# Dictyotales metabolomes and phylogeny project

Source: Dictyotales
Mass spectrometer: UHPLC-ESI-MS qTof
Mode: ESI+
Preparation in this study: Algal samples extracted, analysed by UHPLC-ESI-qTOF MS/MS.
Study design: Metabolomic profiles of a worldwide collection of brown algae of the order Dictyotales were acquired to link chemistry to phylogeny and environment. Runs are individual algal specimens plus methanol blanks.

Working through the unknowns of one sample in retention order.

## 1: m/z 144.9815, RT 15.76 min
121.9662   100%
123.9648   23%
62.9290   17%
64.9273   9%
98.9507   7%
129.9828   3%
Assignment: Reads as inorganic or metal-containing ion. Confidence 0.80.

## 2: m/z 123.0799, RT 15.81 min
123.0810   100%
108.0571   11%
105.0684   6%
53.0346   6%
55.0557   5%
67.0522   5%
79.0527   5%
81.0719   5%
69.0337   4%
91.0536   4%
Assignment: Precursor loses H2O to 105.0684, CH4O to 91.0536. Ion formula C8H11O+; adduct and structure open.

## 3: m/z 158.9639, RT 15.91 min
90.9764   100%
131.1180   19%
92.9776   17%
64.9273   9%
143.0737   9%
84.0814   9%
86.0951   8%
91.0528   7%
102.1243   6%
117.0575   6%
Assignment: Reads as inorganic or metal-containing ion. A better scan would help confirm this. Confidence 0.78.

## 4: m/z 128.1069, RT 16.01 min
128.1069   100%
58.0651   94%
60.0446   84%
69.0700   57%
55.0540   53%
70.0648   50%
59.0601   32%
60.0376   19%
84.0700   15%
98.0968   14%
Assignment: Precursor loses CH2O to 98.0968, C5H8 to 60.0446. C7H14NO+; most likely C7H13NO as [M+H]+. No structure assigned. Confidence 0.83.
